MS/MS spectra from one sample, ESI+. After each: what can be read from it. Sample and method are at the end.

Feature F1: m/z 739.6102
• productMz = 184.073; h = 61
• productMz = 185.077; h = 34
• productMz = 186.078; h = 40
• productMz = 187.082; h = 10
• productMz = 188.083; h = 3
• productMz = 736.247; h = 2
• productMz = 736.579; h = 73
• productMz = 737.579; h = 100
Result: Best ion formula, uncertain: C43H84N2O5P+. Retention 389 s.

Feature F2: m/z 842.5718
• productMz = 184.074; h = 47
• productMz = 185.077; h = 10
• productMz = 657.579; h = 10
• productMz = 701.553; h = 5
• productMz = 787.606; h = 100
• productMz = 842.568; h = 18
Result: Best ion formula, uncertain: C47H82NNaO8P+. This ion alone may not settle the call. Some main peaks are unassigned, so the spectrum may be mixed. Retention 405 s.

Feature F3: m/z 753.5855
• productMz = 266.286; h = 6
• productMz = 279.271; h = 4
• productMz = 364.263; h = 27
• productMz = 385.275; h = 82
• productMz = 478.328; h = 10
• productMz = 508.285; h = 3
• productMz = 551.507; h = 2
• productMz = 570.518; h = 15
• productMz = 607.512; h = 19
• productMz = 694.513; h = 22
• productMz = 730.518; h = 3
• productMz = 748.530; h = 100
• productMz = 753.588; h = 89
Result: Main product ions: 694.513 C38H74NNaO6P+, 266.286 C18H36N+. Best ion formula, uncertain: C41H83N2NaO6P+. Retention 387 s.

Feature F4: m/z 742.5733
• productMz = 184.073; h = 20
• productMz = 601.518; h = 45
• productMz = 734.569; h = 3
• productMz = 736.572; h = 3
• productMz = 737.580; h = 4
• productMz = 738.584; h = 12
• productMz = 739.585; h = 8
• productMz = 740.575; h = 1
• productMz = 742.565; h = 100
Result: Formula candidates: C42H81NO7P+ (score 0.50, explains 48%). If right, neutral C42H80NO7P, [M+H]+. Assuming C42H81NO7P+: assigned ions: 601.518 C39H69O4+, 184.073 C5H15NO4P+. Retention 390 s.

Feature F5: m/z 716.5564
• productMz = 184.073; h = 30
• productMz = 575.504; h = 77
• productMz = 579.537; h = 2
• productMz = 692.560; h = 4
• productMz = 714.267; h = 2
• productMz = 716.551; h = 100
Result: Formula candidates: C40H79NO7P+ (score 0.65, explains 93%). If right, neutral C40H78NO7P, [M+H]+. Assuming C40H79NO7P+: fragment formulas: 575.504 C37H67O4+, 184.073 C5H15NO4P+. Retention 379 s.

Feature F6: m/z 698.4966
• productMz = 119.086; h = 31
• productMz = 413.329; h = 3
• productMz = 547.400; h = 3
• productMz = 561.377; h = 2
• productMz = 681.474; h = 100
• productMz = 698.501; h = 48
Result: Fragments: 681.474 C42H65O7+, 119.086 C9H11+. Best ion formula, uncertain: C42H68NO7+. Retention 363 s.
Possible structures for C42H64O7 [M+NH4]+ (probability): CCCCCCCCCCCCCCCCCC(=O)OCC(O)C1OC(c2ccc(C)c(C)c2)OC2COC(c3ccc(C)c(C)c3)OC21: 0.14 | not listed: 0.86

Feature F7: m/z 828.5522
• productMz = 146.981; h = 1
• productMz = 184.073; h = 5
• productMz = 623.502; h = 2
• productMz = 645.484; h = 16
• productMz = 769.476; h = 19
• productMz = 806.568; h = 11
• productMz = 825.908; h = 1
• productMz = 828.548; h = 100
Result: Ion C46H80NNaO8P+, likely [M+Na]+ of C46H80NO8P; structure open. Likely class: Glycerophospholipids. Retention 362 s.

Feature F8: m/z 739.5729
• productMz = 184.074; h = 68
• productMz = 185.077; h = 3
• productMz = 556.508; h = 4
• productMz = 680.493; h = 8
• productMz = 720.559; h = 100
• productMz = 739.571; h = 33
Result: Best ion formula, uncertain: C40H81N2NaO6P+. Retention 368 s.

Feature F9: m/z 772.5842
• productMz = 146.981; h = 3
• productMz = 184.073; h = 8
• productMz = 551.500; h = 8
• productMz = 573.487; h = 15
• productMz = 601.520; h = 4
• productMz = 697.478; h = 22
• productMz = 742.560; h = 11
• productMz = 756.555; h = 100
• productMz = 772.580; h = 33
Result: Assigned ions: 756.555 C42H79NO8P+, 573.487 C37H65O4+, 184.073 C5H15NO4P+. Best ion formula, uncertain: C43H83NO8P+. Retention 390 s.

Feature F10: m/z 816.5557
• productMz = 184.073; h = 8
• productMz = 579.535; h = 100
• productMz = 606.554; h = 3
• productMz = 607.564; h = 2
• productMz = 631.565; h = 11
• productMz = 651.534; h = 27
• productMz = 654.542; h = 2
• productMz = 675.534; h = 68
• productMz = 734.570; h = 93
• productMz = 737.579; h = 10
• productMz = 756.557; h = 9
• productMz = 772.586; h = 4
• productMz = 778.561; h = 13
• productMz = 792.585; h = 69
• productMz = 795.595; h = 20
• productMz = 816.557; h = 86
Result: Assigned ions: 631.565 C41H75O4+, 579.535 C37H71O4+, 184.073 C5H15NO4P+. Composition C47H79NO8P+; not identified further. Retention 390 s.

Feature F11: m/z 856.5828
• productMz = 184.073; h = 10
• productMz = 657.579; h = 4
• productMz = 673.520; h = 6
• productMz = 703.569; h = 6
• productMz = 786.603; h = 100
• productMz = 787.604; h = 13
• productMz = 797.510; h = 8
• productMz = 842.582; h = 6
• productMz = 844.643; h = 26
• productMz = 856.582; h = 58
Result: Best ion formula, uncertain: C48H84NNaO8P+. This scan alone may not settle the call. Retention 405 s.

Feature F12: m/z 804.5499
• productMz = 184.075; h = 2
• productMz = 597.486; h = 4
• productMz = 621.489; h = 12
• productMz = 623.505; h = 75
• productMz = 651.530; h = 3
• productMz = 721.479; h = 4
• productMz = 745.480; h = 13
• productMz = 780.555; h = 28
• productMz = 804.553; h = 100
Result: Ion C44H80NNaO8P+, likely [M+Na]+ of C44H80NO8P; structure open. Likely class: Glycerophospholipids. This scan alone may not settle the call. Retention 369 s.

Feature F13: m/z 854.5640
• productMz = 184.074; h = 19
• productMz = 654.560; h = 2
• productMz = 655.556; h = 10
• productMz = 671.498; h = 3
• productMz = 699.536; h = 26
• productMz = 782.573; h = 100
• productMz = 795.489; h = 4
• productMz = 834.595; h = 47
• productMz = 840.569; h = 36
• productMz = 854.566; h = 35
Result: Probably PC 40:7, C48H82NO8P, as [M+Na]+. This ion alone may not settle the call. Retention 370 s.

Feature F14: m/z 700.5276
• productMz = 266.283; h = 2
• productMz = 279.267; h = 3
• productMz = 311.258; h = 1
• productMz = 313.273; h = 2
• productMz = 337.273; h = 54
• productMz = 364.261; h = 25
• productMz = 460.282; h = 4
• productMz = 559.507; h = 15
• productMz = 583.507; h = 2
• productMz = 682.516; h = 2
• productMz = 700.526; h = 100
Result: Assigned ions: 364.261 C18H39NO4P+, 337.273 C21H37O3+. A weak lead: PE O-34:3, C39H74NO7P, [M+H]+. Retention 399 s.

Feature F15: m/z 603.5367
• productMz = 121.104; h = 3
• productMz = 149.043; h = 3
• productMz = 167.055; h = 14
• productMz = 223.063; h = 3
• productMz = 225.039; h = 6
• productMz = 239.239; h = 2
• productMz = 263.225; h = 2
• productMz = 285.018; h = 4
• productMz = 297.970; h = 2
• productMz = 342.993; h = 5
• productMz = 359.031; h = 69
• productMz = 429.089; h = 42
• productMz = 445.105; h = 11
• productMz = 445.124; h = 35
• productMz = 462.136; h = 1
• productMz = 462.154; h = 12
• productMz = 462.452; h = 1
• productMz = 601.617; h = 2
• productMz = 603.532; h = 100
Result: Likely siloxane background ion. Retention 361 s.

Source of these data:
Organism: Mus musculus
Material: retinal tissue
Genotype: Abca1/Abcg1 double knockout, cone specific
Time: 1 year old
Project: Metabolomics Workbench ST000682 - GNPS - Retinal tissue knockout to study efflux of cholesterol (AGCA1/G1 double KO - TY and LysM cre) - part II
